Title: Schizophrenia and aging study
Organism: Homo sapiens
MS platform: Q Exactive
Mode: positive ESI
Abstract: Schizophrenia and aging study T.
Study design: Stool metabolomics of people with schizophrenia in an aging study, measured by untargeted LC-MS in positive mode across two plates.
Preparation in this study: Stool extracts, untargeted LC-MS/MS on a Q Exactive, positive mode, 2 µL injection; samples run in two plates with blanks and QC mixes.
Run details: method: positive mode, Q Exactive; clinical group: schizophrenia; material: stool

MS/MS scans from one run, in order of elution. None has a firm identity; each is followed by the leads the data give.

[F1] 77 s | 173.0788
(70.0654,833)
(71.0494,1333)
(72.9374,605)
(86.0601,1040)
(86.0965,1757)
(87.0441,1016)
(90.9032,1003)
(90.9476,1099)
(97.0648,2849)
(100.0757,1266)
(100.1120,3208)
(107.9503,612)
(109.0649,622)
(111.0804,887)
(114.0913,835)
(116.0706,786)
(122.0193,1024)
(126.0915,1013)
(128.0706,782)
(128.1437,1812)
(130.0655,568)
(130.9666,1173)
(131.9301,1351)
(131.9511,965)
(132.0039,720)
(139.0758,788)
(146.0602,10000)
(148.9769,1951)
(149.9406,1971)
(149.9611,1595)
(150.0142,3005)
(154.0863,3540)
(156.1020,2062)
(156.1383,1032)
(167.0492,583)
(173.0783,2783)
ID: Small ions: 128.0706 C6H10NO2+, 116.0706 C5H10NO2+, 100.0757 C5H10NO+, 70.0654 C4H8N+.

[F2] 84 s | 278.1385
(53.9892,562)
(59.0496,706) (C3H7O+)
(60.9917,518) (CHO3+)
(66.0200,500)
(71.0786,555)
(80.9480,1102)
(81.0338,638) (C5H5O+)
(85.0284,817) (C4H5O2+)
(87.0443,651) (C4H7O2+)
(90.9766,635)
(91.8884,1743)
(97.0282,1002) (C5H5O2+)
(101.0597,851) (C5H9O2+)
(140.1073,3950) (C8H14NO+)
(143.0705,892) (C7H11O3+)
(149.0236,1035) (C8H5O3+)
(150.1148,623)
(178.9285,577)
(189.0253,623)
(204.0665,749) (C11H10NO3+)
(213.9228,1030)
(236.9845,1036)
(278.1385,10000) (C15H20NO4+ precursor)
ID: Likely formula C15H19NO4 ([M+H]+, ion C15H20NO4+).

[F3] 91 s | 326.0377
(58.9501,347)
(60.0077,395) (CH2NO2+)
(68.1005,435)
(69.0536,395)
(81.0337,388) (C5H5O+)
(90.0535,358)
(117.1025,544)
(140.0351,478) (C6H6NO3+)
(170.0338,437)
(201.2058,470)
(208.7972,409)
(232.0290,1853) (C9H6N5OS+)
(233.0365,3362) (C9H7N5OS+•)
(246.0445,1185) (C10H8N5OS+)
(260.0237,2074) (C10H6N5O2S+)
(261.0314,2915) (C10H7N5O2S+•)
(262.0398,503) (C10H8N5O2S+)
(279.0248,553)
(279.9967,445) (C9H6N5O2S2+)
(295.0201,814) (C10H9N5O2S2+•)
(296.0256,477)
(308.0269,7954) (C11H10N5O2S2+)
(309.0298,687)
(326.0377,10000) (C11H12N5O3S2+ precursor)
ID: [M+H]+ of C11H11N5O3S2, probably Urothion, CSc1c(C(O)CO)sc2nc3nc(N)[nH]c(=O)c3nc12. Likely class: Pteridines and derivatives.
Structure candidates for C11H11N5O3S2 [M+H]+, most likely first: Urothion, CSc1c(C(O)CO)sc2nc3nc(N)[nH]c(=O)c3nc12, p=75%; none of these, p=25%
